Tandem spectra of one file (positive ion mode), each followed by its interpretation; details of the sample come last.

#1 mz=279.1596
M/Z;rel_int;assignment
149.0243;1000;C8H5O3+
237.9093;316;
57.0707;219;C4H9+
90.9772;56;
214.9245;55;
80.9485;54;
59.0499;48;C3H7O+
279.1573;44;C16H23O4+ precursor
256.9120;41;
101.0607;38;
219.0589;37;
200.9189;36;
228.9133;36;
103.0822;35;
218.1326;34;
133.9100;34;
Result: Likely Diisobutyl phthalate, CC(C)COC(=O)c1ccccc1C(=O)OCC(C)C or a close isomer (C16H22O4, [M+H]+). Likely class: Benzene and substituted derivatives. (p = 0.77). Retention time: 28 s.
Chance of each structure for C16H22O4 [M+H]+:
  Dibutyl phthalate, CCCCOC(=O)c1ccccc1C(=O)OCCCC: 30%
  Diisobutyl phthalate, CC(C)COC(=O)c1ccccc1C(=O)OCC(C)C: 10%
  something else: 60%

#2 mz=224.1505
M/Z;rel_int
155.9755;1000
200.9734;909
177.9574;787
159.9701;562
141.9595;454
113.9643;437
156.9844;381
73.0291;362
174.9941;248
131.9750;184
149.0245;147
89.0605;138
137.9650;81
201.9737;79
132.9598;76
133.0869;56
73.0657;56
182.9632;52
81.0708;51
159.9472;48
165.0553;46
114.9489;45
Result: Likely inorganic or metal-containing ion. (p = 0.80). Retention time: 30 s.

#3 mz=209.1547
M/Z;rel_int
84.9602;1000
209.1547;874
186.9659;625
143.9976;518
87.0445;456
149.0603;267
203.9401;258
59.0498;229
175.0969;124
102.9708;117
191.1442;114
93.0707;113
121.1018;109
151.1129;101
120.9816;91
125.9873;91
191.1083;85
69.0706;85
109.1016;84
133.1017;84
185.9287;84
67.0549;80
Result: Ion formula probably C13H21O2+. Much of the strong signal is not assigned to this ion. Retention time: 33 s.

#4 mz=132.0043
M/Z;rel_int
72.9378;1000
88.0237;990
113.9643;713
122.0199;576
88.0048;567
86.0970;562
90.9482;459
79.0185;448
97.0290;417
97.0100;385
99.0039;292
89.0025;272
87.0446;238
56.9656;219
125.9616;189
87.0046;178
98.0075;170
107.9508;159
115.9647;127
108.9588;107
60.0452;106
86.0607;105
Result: Small ions: 79.0185 C5H3O+. Retention time: 34 s.

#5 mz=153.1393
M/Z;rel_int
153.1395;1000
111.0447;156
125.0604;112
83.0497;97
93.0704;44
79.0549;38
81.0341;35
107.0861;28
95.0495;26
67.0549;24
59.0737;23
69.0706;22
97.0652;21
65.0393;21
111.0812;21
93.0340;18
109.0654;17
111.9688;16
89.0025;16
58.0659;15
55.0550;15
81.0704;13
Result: Ion formula probably C9H17N2+. This ion alone may not settle the call. Retention time: 42 s.

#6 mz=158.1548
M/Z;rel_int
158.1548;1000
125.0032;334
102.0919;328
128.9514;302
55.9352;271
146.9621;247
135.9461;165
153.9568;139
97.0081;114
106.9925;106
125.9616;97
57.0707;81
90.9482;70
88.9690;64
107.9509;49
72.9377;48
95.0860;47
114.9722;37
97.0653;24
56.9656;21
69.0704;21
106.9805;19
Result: Ion C9H20NO+, likely [M+H]+ of C9H19NO; structure open. Much of the strong signal is not assigned to this ion. Retention time: 46 s.

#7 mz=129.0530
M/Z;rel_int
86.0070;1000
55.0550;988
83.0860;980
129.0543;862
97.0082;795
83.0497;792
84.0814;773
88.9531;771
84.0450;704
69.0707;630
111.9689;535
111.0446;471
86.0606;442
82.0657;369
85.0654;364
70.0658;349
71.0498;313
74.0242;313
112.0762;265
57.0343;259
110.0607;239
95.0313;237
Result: Small ions: 84.0450 C4H6NO+, 74.0242 C2H4NO2+, 57.0343 C3H5O+. Commonly read as 84.0450 (glutamate or glutamine fragment), though other structures fit. Retention time: 48 s.

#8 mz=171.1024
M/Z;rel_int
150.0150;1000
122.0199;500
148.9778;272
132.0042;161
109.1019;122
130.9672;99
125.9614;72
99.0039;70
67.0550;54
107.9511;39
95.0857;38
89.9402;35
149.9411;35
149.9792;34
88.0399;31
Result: Ion formula probably C9H15O3+. The call may need more than this one scan. Much of the strong signal is not assigned to this ion. Retention time: 52 s.

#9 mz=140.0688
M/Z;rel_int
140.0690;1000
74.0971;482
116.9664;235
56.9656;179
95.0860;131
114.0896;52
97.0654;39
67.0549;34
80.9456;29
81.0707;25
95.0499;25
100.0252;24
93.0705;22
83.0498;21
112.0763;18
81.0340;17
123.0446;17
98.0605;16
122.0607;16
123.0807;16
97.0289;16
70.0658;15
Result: Ion formula probably C5H11NNaO2+. The call may need more than this one scan. Retention time: 52 s.

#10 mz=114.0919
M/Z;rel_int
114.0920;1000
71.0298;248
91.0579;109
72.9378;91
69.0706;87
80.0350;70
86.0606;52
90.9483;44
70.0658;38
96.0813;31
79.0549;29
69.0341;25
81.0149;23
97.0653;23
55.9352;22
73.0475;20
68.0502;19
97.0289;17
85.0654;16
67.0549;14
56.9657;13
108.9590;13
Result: Ion C6H12NO+, likely [M+H]+ of C6H11NO; structure open. Retention time: 54 s.

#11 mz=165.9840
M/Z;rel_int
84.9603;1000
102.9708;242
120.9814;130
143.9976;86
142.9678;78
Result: Likely inorganic or metal-containing ion. (p = 0.80). Retention time: 56 s.

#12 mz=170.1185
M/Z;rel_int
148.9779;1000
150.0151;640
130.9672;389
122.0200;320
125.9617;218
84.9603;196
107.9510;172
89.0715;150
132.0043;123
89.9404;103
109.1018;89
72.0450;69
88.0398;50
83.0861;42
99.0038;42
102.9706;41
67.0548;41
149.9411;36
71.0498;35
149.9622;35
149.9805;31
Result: Ion formula probably C9H16NO2+. The call may need more than this one scan. Much of the strong signal is not assigned to this ion. Retention time: 57 s.

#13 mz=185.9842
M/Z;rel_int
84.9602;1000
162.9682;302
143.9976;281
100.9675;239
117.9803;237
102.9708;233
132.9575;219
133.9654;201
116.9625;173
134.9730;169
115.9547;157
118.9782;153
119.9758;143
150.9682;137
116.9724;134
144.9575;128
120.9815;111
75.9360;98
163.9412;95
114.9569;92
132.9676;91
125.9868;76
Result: Likely inorganic or metal-containing ion. (p = 0.80). Retention time: 59 s.

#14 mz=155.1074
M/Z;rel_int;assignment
113.9643;1000;
67.0549;763;C5H7+ (loss of C4H8O2)
109.1017;645;C8H13+ (loss of CH2O2)
131.9748;584;
72.9377;452;
95.0860;430;C7H11+ (loss of C2H4O2)
85.0289;261;C4H5O2+ (loss of C5H10)
90.9481;241;
95.0495;238;C6H7O+ (loss of C3H8O)
109.0651;205;C7H9O+ (loss of C2H6O)
81.0705;205;C6H9+ (loss of C3H6O2)
71.0498;190;C4H7O+ (loss of C5H8O)
55.0549;163;C4H7+
137.0607;151;
81.0340;145;C5H5O+ (loss of C4H10O)
99.0446;145;C5H7O2+ (loss of C4H8)
74.0971;126;
155.1077;120;C9H15O2+ precursor
57.0343;119;C3H5O+ (loss of C6H10O)
57.0707;110;C4H9+ (loss of C5H6O2)
114.0555;108;
137.0966;106;C9H13O+ (loss of H2O)
Result: Ion C9H15O2+, likely [M+H]+ of C9H14O2; structure open. (p = 0.75). Retention time: 60 s.

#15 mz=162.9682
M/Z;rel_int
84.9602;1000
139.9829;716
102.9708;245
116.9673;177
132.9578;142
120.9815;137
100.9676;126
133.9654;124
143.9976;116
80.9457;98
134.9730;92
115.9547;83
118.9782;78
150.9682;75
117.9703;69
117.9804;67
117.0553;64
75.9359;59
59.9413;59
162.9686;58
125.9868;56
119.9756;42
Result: Likely inorganic or metal-containing ion. (p = 0.80). Retention time: 61 s.
